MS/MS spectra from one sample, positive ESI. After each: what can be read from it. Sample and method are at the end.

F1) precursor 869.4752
70.0655/100 C4H8N+|72.0812/4 C4H10N+|84.0444/4 C4H6NO+|86.0965/19 C5H12N+|91.8893/5|101.0710/5 C4H9N2O+|115.0867/34 C5H11N2O+|143.1184/6 C7H15N2O+|198.1236/13 C9H16N3O2+|226.1184/59 C10H16N3O3+|229.1183/5 C10H17N2O4+|258.1079/4 C10H16N3O5+|355.1610/29|454.2300/5
Interpretation: Best ion formula, uncertain: C38H65N10O13+. This spectrum alone may not be enough to confirm it. RT = 5.4 min.
Chance of each structure for C38H64N10O13 [M+H]+: CC(C)CC(NC(=O)C1CCCN1C(=O)C(C)NC(=O)C(CCC(=O)O)NC(=O)C(N)C(C)O)C(=O)NC(CC(N)=O)C(=O)N1CCCC1C(=O)NC(CCCCN)C(=O)O (16%) | something else (84%)

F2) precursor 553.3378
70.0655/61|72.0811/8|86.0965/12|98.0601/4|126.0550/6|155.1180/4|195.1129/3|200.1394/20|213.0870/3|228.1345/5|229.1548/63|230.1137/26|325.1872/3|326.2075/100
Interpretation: Small ions: 126.0550 C6H8NO2+, 86.0965 C5H12N+, 72.0811 C4H10N+, 70.0655 C4H8N+. RT = 5.4 min

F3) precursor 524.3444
70.0655/83 C4H8N+|72.0811/17 C4H10N+|86.0966/16 C5H12N+|116.0706/32 C5H10NO2+|169.1336/100 C9H17N2O+|185.1649/22 C10H21N2O+|197.1285/86 C10H17N2O2+|211.1443/4 C11H19N2O2+|213.1598/20 C11H21N2O2+|215.1392/5 C10H19N2O3+|310.2124/16 C16H28N3O3+|312.1920/29 C15H26N3O4+|381.2856/4|409.2820/7 C21H37N4O4+
Interpretation: [M+H]+ of C26H45N5O6; a weak lead is CC(C)CC(NC(=O)C(N)C(C)C)C(=O)N1CCCC1C(=O)NC(C(=O)N1CCCC1C(=O)O)C(C)C or something close to it. Likely class: Polypeptides. RT = 5.4 min.
Chance of each structure for C26H45N5O6 [M+H]+: CC(C)CC(NC(=O)C(N)C(C)C)C(=O)N1CCCC1C(=O)NC(C(=O)N1CCCC1C(=O)O)C(C)C (61%) | CCC(C)C(NC(=O)C(N)C(C)C)C(=O)N1CCCC1C(=O)NC(C(=O)N1CCCC1C(=O)O)C(C)C (in silico) (3%) | something else (36%)

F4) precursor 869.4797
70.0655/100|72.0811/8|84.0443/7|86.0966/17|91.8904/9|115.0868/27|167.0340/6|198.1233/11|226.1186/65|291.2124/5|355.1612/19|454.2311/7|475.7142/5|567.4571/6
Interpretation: Small ions: 115.0868 C5H11N2O+, 86.0966 C5H12N+, 84.0443 C4H6NO+, 72.0811 C4H10N+, 70.0655 C4H8N+. RT = 5.4 min

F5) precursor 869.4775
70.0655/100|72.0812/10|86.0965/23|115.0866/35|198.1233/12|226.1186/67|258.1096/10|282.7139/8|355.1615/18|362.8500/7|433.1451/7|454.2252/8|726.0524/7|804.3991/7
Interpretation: Small ions: 115.0866 C5H11N2O+, 86.0965 C5H12N+, 72.0812 C4H10N+, 70.0655 C4H8N+. RT = 5.5 min

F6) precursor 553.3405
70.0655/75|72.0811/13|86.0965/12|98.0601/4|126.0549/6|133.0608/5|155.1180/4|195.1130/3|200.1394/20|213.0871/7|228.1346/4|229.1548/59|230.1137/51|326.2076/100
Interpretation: Small ions: 126.0549 C6H8NO2+, 86.0965 C5H12N+, 72.0811 C4H10N+, 70.0655 C4H8N+. RT = 5.5 min

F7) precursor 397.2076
70.0655/44 C4H8N+|84.0445/1|86.0966/29 C5H12N+|116.0707/100 C5H10NO2+|141.0661/1|169.0610/2|183.1490/2|229.1550/9 C11H21N2O3+|254.1508/2|266.1136/5 C12H16N3O4+|351.2033/2
Interpretation: Likely formula C18H28N4O6 ([M+H]+, ion C18H29N4O6+). Likely class: Polypeptides. RT = 5.5 min.
Chance of each structure for C18H28N4O6 [M+H]+: CC(C)CC(NC(=O)CNC(=O)C1CCC(=O)N1)C(=O)N1CCCC1C(=O)O (in silico) (14%) | CCC(C)C(NC(=O)CNC(=O)C1CCC(=O)N1)C(=O)N1CCCC1C(=O)O (in silico) (6%) | something else (80%)

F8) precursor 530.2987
70.0655/100 C4H8N+|72.0812/10 C4H10N+|86.0965/17 C5H12N+|116.0707/13 C5H10NO2+|120.0808/17 C8H10N+|127.0868/7 C6H11N2O+|155.0818/6 C7H11N2O2+|183.1495/7 C10H19N2O+|217.1339/51 C13H17N2O+|229.1546/15 C11H21N2O3+|245.1287/38 C14H17N2O2+|263.1394/6 C14H19N2O3+|286.1781/7|360.1927/13 C19H26N3O4+
Interpretation: Likely formula C27H39N5O6 ([M+H]+, ion C27H40N5O6+). Likely class: Polypeptides. RT = 5.5 min.
Chance of each structure for C27H39N5O6 [M+H]+: CC(NC(=O)C(N)C(C)C)C(=O)N1CCCC1C(=O)NC(Cc1ccccc1)C(=O)N1CCCC1C(=O)O (30%) | something else (70%)

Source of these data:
Sample origin: Bacteroides thetaiotaomicron
Acquired on: Q Exactive
Preparation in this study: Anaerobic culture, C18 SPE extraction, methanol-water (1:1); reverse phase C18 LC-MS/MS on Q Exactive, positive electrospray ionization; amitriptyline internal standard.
Sample metadata: strain: VPI-5482; time: 0 h; treatment: Cheese extract; extract: C18 SPE, methanol-water (1:1); medium: PSB; method: C18 reverse phase, positive mode, Q Exactive
Study: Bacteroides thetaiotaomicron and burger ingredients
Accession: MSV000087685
